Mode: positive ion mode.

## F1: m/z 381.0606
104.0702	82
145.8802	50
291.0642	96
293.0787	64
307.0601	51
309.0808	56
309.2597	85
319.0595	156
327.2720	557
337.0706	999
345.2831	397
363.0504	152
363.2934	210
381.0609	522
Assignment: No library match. Formula: undetermined. Neutral losses: CO2 to 337.0706. Low-mass fragments fit 104.0702 C4H10NO2+. Observed at 9.0 min.

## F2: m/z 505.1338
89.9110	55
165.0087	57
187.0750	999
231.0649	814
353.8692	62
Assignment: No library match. Tentative formulas, best first: C24H25O12+ (score 0.82, explains 72%). The first would be C24H24O12 as [M+H]+. If C24H25O12+: main product ions: 231.0649 C13H11O4+, 187.0750 C12H11O2+. Observed at 9.0 min.

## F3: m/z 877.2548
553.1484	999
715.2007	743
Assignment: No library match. Formula: undetermined. Neutral losses: C6H10O5 to 715.2007, C12H20O10 to 553.1484. Observed at 9.0 min.

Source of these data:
Organism: Sorghum bicolor
Instrument: Orbitrap Fusion
Run details: material: root; method: HSS T3 reversed-phase LC, positive ESI, Orbitrap Fusion; strain: accession PI56
Dataset: Sorghum Root Metabolomics
